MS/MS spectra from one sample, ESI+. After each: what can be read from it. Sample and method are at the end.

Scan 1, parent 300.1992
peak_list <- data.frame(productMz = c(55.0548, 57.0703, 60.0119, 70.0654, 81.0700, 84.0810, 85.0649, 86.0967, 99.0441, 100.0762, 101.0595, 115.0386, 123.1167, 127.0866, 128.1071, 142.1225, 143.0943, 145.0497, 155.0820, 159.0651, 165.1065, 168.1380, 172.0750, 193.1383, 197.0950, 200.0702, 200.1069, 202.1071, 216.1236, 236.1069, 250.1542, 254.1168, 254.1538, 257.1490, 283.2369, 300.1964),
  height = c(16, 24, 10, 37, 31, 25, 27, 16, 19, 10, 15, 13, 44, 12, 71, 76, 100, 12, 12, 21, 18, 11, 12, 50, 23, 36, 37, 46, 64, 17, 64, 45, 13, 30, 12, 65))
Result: Low-mass fragments fit 168.1380 C10H18NO+, 142.1225 C8H16NO+, 128.1071 C7H14NO+, 123.1167 C9H15+, 101.0595 C5H9O2+, 99.0441 C5H7O2+, 86.0967 C5H12N+, 85.0649 C5H9O+, 84.0810 C5H10N+, 81.0700 C6H9+, 70.0654 C4H8N+, 57.0703 C4H9+. Tentative formulas, best first: C16H30NO2S+ (51% of fragment height). RT = 2.6 min

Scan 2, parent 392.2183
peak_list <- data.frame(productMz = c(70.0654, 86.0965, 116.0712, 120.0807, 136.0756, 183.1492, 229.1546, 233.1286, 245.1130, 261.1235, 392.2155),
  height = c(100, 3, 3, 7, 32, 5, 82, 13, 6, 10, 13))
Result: Tentatively Tyr-Pro-Ile, CCC(C)C(NC(=O)C1CCCN1C(=O)C(N)Cc1ccc(O)cc1)C(=O)O or a related isomer (C20H29N3O5, [M+H]+). RT = 2.6 min.
Structure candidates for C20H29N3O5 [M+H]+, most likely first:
  Tyr-Pro-Ile, CCC(C)C(NC(=O)C1CCCN1C(=O)C(N)Cc1ccc(O)cc1)C(=O)O, p=0.19
  Tyr-Pro-Leu, CC(C)CC(NC(=O)C1CCCN1C(=O)C(N)Cc1ccc(O)cc1)C(=O)O, p=0.18
  something else, p=0.63
Peak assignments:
  70.0654 C4H8N+
  120.0807 C8H10N+
  136.0756 C8H10NO+
  183.1492 C10H19N2O+
  229.1546 C11H21N2O3+
  233.1286 C13H17N2O2+
  245.1130 C10H17N2O5+
  261.1235 C14H17N2O3+
  392.2155 C20H30N3O5+ (precursor)

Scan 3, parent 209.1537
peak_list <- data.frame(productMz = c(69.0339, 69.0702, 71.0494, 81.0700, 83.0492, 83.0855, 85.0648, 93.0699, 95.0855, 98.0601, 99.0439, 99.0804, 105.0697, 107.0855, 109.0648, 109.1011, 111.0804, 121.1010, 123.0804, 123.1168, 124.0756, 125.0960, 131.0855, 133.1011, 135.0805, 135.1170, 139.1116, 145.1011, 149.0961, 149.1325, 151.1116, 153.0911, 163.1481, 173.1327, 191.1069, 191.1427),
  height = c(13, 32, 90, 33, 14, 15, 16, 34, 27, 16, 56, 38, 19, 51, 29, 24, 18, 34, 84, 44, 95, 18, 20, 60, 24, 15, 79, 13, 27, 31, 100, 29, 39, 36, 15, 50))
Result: C13H21O2+; most likely C13H20O2 as [M+H]+. No structure assigned. RT = 2.6 min.
Structure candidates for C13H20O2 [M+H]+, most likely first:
  CC(=O)C=CC12OC1(C)CCCC2(C)C, p=0.34
  something else, p=0.66
Peak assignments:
  69.0339 C4H5O+
  69.0702 C5H9+
  71.0494 C4H7O+
  81.0700 C6H9+
  83.0492 C5H7O+
  83.0855 C6H11+
  85.0648 C5H9O+
  93.0699 C7H9+
  95.0855 C7H11+
  99.0439 C5H7O2+
  99.0804 C6H11O+
  105.0697 C8H9+
  107.0855 C8H11+
  109.0648 C7H9O+
  109.1011 C8H13+
  111.0804 C7H11O+ loss of C6H10O
  123.0804 C8H11O+ loss of C5H10O
  123.1168 C9H15+ loss of C4H6O2
  125.0960 C8H13O+ loss of C5H8O
  131.0855 C10H11+ loss of C3H10O2
  133.1011 C10H13+ loss of C3H8O2
  135.0805 C9H11O+ loss of C4H10O
  135.1170 C10H15+ loss of C3H6O2
  139.1116 C9H15O+ loss of C4H6O
  145.1011 C11H13+ loss of C2H8O2
  149.0961 C10H13O+ loss of C3H8O
  149.1325 C11H17+ loss of C2H4O2
  151.1116 C10H15O+ loss of C3H6O
  153.0911 C9H13O2+ loss of C4H8
  163.1481 C12H19+ loss of CH2O2
  173.1327 C13H17+ loss of 2 H2O
  191.1427 C13H19O+ loss of H2O

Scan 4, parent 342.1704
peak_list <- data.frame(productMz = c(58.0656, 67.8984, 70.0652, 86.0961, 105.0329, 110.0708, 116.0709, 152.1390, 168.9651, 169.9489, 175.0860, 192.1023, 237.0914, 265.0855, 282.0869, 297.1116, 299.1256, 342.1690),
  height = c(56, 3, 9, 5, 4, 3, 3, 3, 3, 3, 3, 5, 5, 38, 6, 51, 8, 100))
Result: The ion is C20H24NO4+. Likely class: Aporphines. RT = 2.6 min.
Structure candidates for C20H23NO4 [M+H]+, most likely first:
  Magnoflorine, COc1cc2c3c(c1[O-])-c1c(ccc(OC)c1O)CC3[N+](C)(C)CC2, p=0.30
  something else, p=0.70
Peak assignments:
  58.0656 C3H8N+
  70.0652 C4H8N+
  86.0961 C5H12N+
  105.0329 C7H5O+
  116.0709 C5H10NO2+
  192.1023 C11H14NO2+
  237.0914 C16H13O2+
  265.0855 C17H13O3+ loss of C3H11NO
  297.1116 C18H17O4+ loss of C2H7N
  342.1690 C20H24NO4+ (precursor)

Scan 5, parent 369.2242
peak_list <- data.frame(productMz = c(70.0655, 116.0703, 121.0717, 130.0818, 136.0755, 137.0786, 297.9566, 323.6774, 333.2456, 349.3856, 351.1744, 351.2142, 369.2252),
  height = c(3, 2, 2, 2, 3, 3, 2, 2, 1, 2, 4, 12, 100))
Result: Losses from the precursor: H2O to 351.2142. Low-mass fragments fit 136.0755 C8H10NO+, 116.0703 C5H10NO2+, 70.0655 C4H8N+. RT = 2.7 min

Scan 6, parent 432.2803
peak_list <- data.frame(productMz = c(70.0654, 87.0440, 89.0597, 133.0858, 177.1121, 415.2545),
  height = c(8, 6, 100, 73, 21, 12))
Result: Likely Nonaethylene glycol, OCCOCCOCCOCCOCCOCCOCCOCCOCCO (C18H38O10, [M+NH4]+). Likely class: Organooxygen compounds. RT = 2.7 min.
Structure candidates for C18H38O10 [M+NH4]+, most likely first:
  Nonaethylene glycol, OCCOCCOCCOCCOCCOCCOCCOCCOCCO, p=0.88
  something else, p=0.12
Peak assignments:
  87.0440 C4H7O2+
  89.0597 C4H9O2+ (piece *CCOCCO)
  133.0858 C6H13O3+ (piece *CCOCCOCCO)
  177.1121 C8H17O4+ (piece *CCOCCOCCOCCO)
  415.2545 C18H39O10+ loss of NH3

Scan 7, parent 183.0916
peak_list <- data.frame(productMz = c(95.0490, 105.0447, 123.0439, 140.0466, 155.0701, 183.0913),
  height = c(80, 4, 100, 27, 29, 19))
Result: Best ion formula, uncertain: C12H11N2+. Another ion of the same compound would help confirm this. Some main peaks are unassigned, so the spectrum may be mixed. RT = 2.7 min

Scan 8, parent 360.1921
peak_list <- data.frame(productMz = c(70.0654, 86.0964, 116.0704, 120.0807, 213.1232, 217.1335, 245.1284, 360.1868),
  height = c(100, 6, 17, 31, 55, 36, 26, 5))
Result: [M+H]+ of C19H25N3O4; probably Phe-Pro-Pro, NC(Cc1ccccc1)C(=O)N1CCCC1C(=O)N1CCCC1C(=O)O or a near isomer. Likely class: Polypeptides. RT = 2.7 min.
Structure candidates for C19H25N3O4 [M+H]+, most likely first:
  Phe-Pro-Pro, NC(Cc1ccccc1)C(=O)N1CCCC1C(=O)N1CCCC1C(=O)O, p=0.74
  something else, p=0.26
Peak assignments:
  70.0654 C4H8N+
  86.0964 C5H12N+
  116.0704 C5H10NO2+
  120.0807 C8H10N+
  213.1232 C10H17N2O3+
  217.1335 C13H17N2O+
  245.1284 C14H17N2O2+

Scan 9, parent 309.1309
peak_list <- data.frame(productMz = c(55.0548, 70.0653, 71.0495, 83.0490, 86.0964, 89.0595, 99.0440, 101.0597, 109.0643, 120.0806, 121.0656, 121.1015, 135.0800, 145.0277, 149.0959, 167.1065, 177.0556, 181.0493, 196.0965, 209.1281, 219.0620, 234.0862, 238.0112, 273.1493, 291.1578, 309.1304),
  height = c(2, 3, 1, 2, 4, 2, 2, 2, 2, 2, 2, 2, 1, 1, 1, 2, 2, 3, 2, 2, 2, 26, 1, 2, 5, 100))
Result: Low-mass fragments fit 167.1065 C10H15O2+, 149.0959 C10H13O+, 135.0800 C9H11O+, 120.0806 C8H10N+, 109.0643 C7H9O+, 101.0597 C5H9O2+, 99.0440 C5H7O2+, 89.0595 C4H9O2+, 86.0964 C5H12N+, 83.0490 C5H7O+, 71.0495 C4H7O+, 70.0653 C4H8N+. RT = 2.8 min

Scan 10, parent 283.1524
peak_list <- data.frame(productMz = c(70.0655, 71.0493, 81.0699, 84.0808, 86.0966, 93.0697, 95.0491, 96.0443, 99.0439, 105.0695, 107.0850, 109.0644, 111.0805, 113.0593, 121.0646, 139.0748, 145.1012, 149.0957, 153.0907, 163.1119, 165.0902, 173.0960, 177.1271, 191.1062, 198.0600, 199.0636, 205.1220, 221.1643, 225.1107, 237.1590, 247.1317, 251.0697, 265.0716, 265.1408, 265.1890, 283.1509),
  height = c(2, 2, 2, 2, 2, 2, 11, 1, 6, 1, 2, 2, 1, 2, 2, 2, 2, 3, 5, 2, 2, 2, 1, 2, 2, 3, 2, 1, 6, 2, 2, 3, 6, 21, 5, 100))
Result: Losses from the precursor: H2O to 265.1408. Low-mass fragments fit 163.1119 C11H15O+, 149.0957 C10H13O+, 145.1012 C11H13+, 121.0646 C8H9O+, 113.0593 C6H9O2+, 111.0805 C7H11O+, 109.0644 C7H9O+, 107.0850 C8H11+, 105.0695 C8H9+, 99.0439 C5H7O2+, 96.0443 C5H6NO+, 95.0491 C6H7O+, 93.0697 C7H9+, 86.0966 C5H12N+, 84.0808 C5H10N+, 81.0699 C6H9+, 71.0493 C4H7O+, 70.0655 C4H8N+. RT = 2.8 min

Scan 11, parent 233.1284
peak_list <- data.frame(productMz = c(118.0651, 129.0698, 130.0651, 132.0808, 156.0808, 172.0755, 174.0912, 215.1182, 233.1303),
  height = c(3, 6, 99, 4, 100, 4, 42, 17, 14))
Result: [M+H]+ of C13H16N2O2; best candidate, uncertain: N-acetyl-l-tryptophanol, CC(=O)NC(CO)Cc1c[nH]c2ccccc12. Likely class: Indoles and derivatives. RT = 2.8 min.
Structure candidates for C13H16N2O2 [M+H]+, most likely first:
  N-acetyl-l-tryptophanol, CC(=O)NC(CO)Cc1c[nH]c2ccccc12, p=0.62
  something else, p=0.38
Peak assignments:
  129.0698 C10H9+
  130.0651 C9H8N+
  156.0808 C11H10N+ loss of C2H7NO2
  174.0912 C11H12NO+ loss of C2H5NO
  215.1182 C13H15N2O+ loss of H2O
  233.1303 C13H17N2O2+ (precursor)

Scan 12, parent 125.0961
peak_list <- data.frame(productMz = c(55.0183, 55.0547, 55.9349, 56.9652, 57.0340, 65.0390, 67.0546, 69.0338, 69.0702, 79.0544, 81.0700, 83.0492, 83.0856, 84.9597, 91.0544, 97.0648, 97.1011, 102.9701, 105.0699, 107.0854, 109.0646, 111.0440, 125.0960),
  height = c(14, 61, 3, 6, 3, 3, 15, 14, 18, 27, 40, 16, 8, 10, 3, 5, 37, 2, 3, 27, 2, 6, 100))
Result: C8H13O+; most likely C8H12O as [M+H]+. No structure assigned. RT = 2.8 min.
Peak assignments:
  55.0183 C3H3O+ loss of C5H10
  55.0547 C4H7+ loss of C4H6O
  57.0340 C3H5O+ loss of C5H8
  65.0390 C5H5+ loss of C3H8O
  67.0546 C5H7+ loss of C3H6O
  69.0338 C4H5O+ loss of C4H8
  69.0702 C5H9+ loss of C3H4O
  79.0544 C6H7+ loss of C2H6O
  81.0700 C6H9+ loss of C2H4O
  83.0492 C5H7O+ loss of C3H6
  83.0856 C6H11+ loss of C2H2O
  91.0544 C7H7+ loss of CH6O
  97.0648 C6H9O+ loss of C2H4
  97.1011 C7H13+ loss of CO
  107.0854 C8H11+ loss of H2O
  125.0960 C8H13O+ (precursor)

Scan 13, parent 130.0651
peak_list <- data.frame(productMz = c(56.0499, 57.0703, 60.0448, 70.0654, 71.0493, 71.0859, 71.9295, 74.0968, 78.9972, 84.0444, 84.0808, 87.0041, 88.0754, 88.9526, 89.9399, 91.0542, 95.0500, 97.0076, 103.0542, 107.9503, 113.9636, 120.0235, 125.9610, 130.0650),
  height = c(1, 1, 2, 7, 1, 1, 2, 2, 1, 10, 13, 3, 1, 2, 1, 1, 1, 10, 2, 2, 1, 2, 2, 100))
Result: The ion is C9H8N+. This scan alone may not settle the call. RT = 2.8 min

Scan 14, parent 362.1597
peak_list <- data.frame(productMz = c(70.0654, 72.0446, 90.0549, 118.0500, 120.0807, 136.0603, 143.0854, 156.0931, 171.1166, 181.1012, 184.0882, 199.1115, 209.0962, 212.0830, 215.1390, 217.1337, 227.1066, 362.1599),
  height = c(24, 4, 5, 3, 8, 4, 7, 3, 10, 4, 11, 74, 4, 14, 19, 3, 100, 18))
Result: Best ion formula, uncertain: C19H24NO6+. RT = 2.8 min.
Peak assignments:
  70.0654 C4H8N+
  72.0446 C3H6NO+
  90.0549 C3H8NO2+
  120.0807 C8H10N+
  136.0603 C4H10NO4+
  143.0854 C11H11+
  171.1166 C13H15+
  184.0882 C13H12O+•
  199.1115 C14H15O+
  209.0962 C15H13O+
  212.0830 C14H12O2+•
  227.1066 C15H15O2+
  362.1599 C19H24NO6+ (precursor)

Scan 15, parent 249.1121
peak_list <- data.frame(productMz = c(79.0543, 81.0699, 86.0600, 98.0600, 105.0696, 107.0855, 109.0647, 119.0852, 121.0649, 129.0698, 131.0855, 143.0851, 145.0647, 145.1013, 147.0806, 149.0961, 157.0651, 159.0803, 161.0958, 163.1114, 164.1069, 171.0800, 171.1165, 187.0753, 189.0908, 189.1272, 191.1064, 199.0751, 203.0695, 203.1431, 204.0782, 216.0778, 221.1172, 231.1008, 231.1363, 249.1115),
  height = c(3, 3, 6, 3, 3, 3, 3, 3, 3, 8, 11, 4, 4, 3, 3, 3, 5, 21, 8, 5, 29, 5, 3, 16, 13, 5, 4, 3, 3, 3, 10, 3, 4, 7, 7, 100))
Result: The ion is C14H17O4+. RT = 2.8 min.
Peak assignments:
  79.0543 C6H7+
  81.0699 C6H9+
  105.0696 C8H9+
  107.0855 C8H11+
  109.0647 C7H9O+
  119.0852 C9H11+
  121.0649 C8H9O+
  129.0698 C10H9+
  131.0855 C10H11+
  143.0851 C11H11+
  145.0647 C10H9O+
  145.1013 C11H13+
  147.0806 C10H11O+
  149.0961 C10H13O+
  157.0651 C11H9O+ loss of C3H8O3
  159.0803 C11H11O+ loss of C3H6O3
  161.0958 C11H13O+ loss of C3H4O3
  163.1114 C11H15O+ loss of C3H2O3
  171.0800 C12H11O+ loss of C2H6O3
  171.1165 C13H15+ loss of CH2O4
  187.0753 C12H11O2+ loss of C2H6O2
  189.0908 C12H13O2+ loss of C2H4O2
  191.1064 C12H15O2+ loss of C2H2O2
  199.0751 C13H11O2+ loss of CH6O2
  203.0695 C12H11O3+ loss of C2H6O
  204.0782 C12H12O3+•
  221.1172 C13H17O3+ loss of CO
  231.1008 C14H15O3+ loss of H2O
  249.1115 C14H17O4+ (precursor)

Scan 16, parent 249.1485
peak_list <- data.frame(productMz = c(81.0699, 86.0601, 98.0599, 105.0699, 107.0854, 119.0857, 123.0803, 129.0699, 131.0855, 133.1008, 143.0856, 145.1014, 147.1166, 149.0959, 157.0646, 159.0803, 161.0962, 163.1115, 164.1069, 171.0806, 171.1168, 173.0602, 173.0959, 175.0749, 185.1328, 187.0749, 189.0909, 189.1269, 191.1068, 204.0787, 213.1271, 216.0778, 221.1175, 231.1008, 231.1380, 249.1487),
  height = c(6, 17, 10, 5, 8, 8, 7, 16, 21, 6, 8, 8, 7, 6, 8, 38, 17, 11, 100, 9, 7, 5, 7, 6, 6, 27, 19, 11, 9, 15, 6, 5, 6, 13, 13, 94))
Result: The ion is C15H21O3+. RT = 2.8 min.
Peak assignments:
  81.0699 C6H9+
  105.0699 C8H9+
  107.0854 C8H11+
  119.0857 C9H11+
  123.0803 C8H11O+
  129.0699 C10H9+
  131.0855 C10H11+
  133.1008 C10H13+
  143.0856 C11H11+
  145.1014 C11H13+
  147.1166 C11H15+
  149.0959 C10H13O+
  159.0803 C11H11O+ loss of C4H10O2
  161.0962 C11H13O+ loss of C4H8O2
  163.1115 C11H15O+ loss of C4H6O2
  171.0806 C12H11O+ loss of C3H10O2
  171.1168 C13H15+ loss of C2H6O3
  173.0959 C12H13O+ loss of C3H8O2
  175.0749 C11H11O2+ loss of C4H10O
  185.1328 C14H17+ loss of CH2O2 + H2O
  187.0749 C12H11O2+ loss of C3H10O
  189.0909 C12H13O2+ loss of C3H8O
  189.1269 C13H17O+ loss of C2H4O2
  191.1068 C12H15O2+ loss of C3H6O
  213.1271 C15H17O+ loss of 2 H2O
  221.1175 C13H17O3+ loss of C2H4
  231.1380 C15H19O2+ loss of H2O
  249.1487 C15H21O3+ (precursor)

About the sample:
Source given for the study: environmental samples
MS platform: Q Exactive
Preparation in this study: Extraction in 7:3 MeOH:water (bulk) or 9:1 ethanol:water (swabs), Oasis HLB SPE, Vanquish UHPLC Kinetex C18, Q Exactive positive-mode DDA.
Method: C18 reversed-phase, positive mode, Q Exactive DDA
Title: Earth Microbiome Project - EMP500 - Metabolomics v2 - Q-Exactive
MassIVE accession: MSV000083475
